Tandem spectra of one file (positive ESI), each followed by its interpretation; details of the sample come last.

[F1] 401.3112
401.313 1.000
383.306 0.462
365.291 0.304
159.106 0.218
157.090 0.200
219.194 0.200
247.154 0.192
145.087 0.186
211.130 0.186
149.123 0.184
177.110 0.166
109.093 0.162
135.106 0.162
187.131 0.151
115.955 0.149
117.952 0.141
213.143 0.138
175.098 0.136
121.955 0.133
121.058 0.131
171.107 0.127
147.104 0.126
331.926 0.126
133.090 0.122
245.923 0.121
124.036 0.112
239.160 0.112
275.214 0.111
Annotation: Losses from the precursor: 2 H2O to 365.291. No formula scored well. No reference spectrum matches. RT = 11.8 min

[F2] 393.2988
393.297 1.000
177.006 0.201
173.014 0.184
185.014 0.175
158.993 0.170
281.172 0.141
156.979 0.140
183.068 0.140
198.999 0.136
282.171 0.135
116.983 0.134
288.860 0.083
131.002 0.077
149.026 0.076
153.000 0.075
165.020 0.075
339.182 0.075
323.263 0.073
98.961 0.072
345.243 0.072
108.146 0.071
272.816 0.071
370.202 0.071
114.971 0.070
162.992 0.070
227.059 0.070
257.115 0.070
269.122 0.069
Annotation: Ion formula probably C22H42NaO4+. This scan alone may not settle the call. Some main peaks are unassigned, so the spectrum may be mixed. RT = 12.7 min

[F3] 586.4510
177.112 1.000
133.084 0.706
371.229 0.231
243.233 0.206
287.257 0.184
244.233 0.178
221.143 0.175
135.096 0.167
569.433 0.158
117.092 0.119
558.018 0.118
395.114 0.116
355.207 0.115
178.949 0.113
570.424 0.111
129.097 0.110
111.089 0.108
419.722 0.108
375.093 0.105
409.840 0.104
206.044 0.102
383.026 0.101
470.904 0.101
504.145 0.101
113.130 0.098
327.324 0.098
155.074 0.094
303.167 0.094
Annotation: Tentatively CCCCCCCCCCCOCCOCCOCCOCCOCCOCCOCCOCCOCCO or a related isomer (C29H60O10, [M+NH4]+). Estimated probability 0.50. RT = 9.1 min.
Chance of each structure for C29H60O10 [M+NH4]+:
  CCCCCCCCCCCOCCOCCOCCOCCOCCOCCOCCOCCOCCO (0.15)
  CCCCCCCCCCCCCOCOCOCCOCCOCCOCCOCCOCCOCCO (0.03)
  something else (0.82)
Peak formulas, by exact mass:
  133.084 C6H13O3+
  177.112 C8H17O4+
  243.233 C15H31O2+
  287.257 C17H35O3+
  371.229 C16H35O9+
  570.424 C28H60NO10+ (CH4 lost)

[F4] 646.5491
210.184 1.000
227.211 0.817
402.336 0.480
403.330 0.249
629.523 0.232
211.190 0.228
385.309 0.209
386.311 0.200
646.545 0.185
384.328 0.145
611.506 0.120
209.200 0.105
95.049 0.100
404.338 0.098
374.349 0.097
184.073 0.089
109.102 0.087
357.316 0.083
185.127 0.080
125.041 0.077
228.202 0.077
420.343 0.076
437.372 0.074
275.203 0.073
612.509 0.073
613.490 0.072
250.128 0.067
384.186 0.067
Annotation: Losses from the precursor: NH3 to 629.523. By mass alone: 109.102 C8H13+. Candidate ion formulas, none certain: C39H72N3O4+ (score 0.23, explains 87%). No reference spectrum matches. RT = 9.8 min

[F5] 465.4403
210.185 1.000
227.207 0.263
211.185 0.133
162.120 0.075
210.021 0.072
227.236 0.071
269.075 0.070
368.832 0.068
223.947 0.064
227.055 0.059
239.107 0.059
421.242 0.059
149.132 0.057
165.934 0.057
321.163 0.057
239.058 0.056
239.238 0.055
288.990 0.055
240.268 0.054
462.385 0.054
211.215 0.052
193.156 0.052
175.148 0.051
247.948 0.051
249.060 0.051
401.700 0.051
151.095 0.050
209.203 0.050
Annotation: Candidate ion formulas, none certain: C29H57N2O2+ (score 0.20, explains 36%). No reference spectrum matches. RT = 11.3 min

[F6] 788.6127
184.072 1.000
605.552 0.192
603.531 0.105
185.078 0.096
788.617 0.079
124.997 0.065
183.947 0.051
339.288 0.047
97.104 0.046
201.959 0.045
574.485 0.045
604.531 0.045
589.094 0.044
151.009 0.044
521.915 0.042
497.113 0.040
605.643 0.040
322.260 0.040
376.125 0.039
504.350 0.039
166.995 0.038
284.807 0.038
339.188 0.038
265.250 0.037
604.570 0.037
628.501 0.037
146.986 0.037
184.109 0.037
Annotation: Ion C44H87NO8P+, likely [M+H]+ of C44H86NO8P; structure open. Estimated probability 0.92. RT = 12.0 min.
Peak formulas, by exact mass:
  184.072 C5H15NO4P+
  339.288 C21H39O3+
  603.531 C39H71O4+
  788.617 precursor

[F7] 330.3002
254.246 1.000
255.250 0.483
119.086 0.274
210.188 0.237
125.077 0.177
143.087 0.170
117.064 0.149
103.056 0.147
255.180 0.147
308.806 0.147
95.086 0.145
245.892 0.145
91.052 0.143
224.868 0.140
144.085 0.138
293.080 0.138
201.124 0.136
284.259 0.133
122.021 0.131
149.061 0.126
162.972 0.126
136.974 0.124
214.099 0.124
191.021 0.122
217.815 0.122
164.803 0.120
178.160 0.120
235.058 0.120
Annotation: Ion formula probably C19H40NO3+. Some main peaks are unassigned, so the spectrum may be mixed. RT = 9.3 min

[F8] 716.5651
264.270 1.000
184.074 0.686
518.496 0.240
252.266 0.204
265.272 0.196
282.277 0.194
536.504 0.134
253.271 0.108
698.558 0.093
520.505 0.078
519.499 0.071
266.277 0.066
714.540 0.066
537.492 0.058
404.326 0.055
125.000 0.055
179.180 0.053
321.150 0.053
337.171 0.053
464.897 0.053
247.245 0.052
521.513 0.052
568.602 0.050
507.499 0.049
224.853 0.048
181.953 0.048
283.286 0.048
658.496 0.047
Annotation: Losses from the precursor: C6H12O6 to 536.504. No formula scored well. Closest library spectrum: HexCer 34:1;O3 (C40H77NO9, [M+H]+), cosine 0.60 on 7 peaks; too weak to name it. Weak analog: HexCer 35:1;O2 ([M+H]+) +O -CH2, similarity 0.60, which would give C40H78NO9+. RT = 12.8 min

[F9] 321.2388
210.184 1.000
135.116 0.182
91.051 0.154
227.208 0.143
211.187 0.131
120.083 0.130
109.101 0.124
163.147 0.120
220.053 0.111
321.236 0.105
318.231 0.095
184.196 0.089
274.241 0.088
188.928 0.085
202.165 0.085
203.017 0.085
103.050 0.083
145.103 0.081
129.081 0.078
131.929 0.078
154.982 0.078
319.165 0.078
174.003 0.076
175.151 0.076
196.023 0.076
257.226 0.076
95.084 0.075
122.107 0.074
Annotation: By mass alone: 109.101 C8H13+. No formula scored well. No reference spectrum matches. RT = 9.8 min

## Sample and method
Sample origin: Homo sapiens
Acquired on: maXis
Method: aqueous extract, maXis
Material: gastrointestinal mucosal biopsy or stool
Title: Human dataset
Keywords: Human, Gastrointestinal tract
Repository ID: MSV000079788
